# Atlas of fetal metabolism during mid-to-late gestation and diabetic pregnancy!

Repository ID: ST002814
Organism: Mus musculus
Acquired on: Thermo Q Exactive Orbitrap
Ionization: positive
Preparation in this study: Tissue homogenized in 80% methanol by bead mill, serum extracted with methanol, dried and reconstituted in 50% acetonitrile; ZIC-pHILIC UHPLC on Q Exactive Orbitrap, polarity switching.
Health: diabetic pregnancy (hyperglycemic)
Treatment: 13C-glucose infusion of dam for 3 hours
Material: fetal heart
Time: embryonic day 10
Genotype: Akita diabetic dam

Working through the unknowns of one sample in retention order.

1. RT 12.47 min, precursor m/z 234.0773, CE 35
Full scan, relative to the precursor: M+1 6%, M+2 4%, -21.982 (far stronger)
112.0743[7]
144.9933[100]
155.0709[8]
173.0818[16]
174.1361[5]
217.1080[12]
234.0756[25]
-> Peaks explained: 144.9933 C3H6NaO3S+, 112.0743 C4H11NNaO+. [M+Na]+ of C7H17NO4S; best candidate, uncertain: C[N+](C)(CCO)CCCS(=O)(=O)[O-].
Structure candidates for C7H17NO4S [M+Na]+, most likely first: C[N+](C)(CCO)CCCS(=O)(=O)[O-]: 0.59; other: 0.41

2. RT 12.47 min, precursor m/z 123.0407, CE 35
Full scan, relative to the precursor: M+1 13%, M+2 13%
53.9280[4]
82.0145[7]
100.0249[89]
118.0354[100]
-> Probably not a sample metabolite as such: magnesium adduct ion, MgC4H7N2O+.

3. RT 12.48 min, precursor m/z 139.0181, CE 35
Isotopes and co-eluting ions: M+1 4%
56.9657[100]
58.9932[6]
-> Probably not a sample metabolite as such: calcium adduct ion, CaC4H7N2O+. A better scan would help confirm this.

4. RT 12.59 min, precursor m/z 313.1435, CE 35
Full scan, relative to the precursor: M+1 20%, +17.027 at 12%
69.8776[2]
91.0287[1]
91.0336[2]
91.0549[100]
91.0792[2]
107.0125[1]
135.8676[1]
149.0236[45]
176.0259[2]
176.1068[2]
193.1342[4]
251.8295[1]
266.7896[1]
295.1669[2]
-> [M+H]+ of C19H20O4; probably Benzyl butyl phthalate, CCCCOC(=O)c1ccccc1C(=O)OCc1ccccc1 or a near isomer. Class: Benzene and substituted derivatives.
Structure candidates for C19H20O4 [M+H]+, most likely first: Benzyl butyl phthalate, CCCCOC(=O)c1ccccc1C(=O)OCc1ccccc1: 0.86; other: 0.14

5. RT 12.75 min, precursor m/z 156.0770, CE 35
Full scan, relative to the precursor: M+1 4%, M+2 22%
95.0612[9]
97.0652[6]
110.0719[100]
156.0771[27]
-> Ion C6H10N3O2+, likely [M+H]+ of C6H9N3O2; structure open.
Structure candidates for C6H9N3O2 [M+H]+, most likely first: histidine, NC(Cc1c[nH]cn1)C(=O)O: 0.33; 3-Imidazolyl-alanine, NC(Cc1ncc[nH]1)C(=O)O: 0.05; Cc1ncc(N)n1CC(=O)O (in silico): 0.03; other: 0.59

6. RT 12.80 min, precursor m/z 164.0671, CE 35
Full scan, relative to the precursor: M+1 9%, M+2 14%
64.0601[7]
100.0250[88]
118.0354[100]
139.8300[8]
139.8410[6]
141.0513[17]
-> Probably not a sample metabolite as such: magnesium adduct ion, MgC6H10N3O+.

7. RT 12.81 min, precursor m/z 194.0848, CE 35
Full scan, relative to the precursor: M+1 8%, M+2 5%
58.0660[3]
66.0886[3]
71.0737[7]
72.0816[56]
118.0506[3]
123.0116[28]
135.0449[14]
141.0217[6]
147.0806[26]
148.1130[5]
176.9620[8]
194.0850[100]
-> Ion formula probably C7H16NO3S+.

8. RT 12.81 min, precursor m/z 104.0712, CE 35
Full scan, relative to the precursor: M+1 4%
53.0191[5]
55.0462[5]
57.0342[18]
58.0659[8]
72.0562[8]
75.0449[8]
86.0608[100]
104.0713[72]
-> [M+H]+ of C4H9NO2; best candidate, uncertain: 3-aminoisobutanoic acid, CC(CN)C(=O)O.
Structure candidates for C4H9NO2 [M+H]+, most likely first: 3-aminoisobutanoic acid, CC(CN)C(=O)O: 0.62; other: 0.38

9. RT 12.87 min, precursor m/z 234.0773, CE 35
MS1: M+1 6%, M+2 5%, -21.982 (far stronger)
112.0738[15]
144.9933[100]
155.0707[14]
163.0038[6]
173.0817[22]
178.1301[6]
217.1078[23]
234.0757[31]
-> [M+Na]+ of C7H17NO4S; best candidate, uncertain: C[N+](C)(CCO)CCCS(=O)(=O)[O-]. Class: Organic sulfonic acids and derivatives.
Structure candidates for C7H17NO4S [M+Na]+, most likely first: C[N+](C)(CCO)CCCS(=O)(=O)[O-]: 0.59; other: 0.41

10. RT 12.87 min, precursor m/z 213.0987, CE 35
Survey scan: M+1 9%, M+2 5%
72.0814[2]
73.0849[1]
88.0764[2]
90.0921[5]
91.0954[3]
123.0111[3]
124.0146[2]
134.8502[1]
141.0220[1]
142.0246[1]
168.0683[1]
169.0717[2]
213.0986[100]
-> Composition C7H18NO4S+; not identified further. Class: Organic sulfonic acids and derivatives. What was isolated is the M+1 isotope of that ion.

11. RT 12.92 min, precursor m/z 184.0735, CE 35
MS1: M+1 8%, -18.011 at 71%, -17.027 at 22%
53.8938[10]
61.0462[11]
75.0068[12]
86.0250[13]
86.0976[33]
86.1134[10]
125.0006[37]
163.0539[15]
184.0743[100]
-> Composition C5H15NO4P+; not identified further. A better scan would help confirm this.

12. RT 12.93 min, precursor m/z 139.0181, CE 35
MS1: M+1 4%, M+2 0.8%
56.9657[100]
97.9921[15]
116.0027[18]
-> Probably not a sample metabolite as such: calcium adduct ion, CaC4H7N2O+. A better scan would help confirm this.

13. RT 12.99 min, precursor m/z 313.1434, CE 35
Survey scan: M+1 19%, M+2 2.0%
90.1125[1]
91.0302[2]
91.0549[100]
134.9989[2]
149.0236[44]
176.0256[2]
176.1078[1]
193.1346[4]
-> Fragments: 149.0236 C8H5O3+, 91.0549 C7H7+. [M+H]+ of C19H20O4; probably Benzyl butyl phthalate, CCCCOC(=O)c1ccccc1C(=O)OCc1ccccc1 or a near isomer.
Structure candidates for C19H20O4 [M+H]+, most likely first: Benzyl butyl phthalate, CCCCOC(=O)c1ccccc1C(=O)OCc1ccccc1: 0.86; other: 0.14

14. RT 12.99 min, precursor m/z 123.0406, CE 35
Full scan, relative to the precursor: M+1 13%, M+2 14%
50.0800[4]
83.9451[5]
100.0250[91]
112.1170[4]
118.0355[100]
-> Probably not a sample metabolite as such: magnesium adduct ion, MgC4H7N2O+. A better scan would help confirm this.

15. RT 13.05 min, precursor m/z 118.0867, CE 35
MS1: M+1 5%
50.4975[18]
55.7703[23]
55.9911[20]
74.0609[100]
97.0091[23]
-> Composition C5H12NO2+; not identified further.
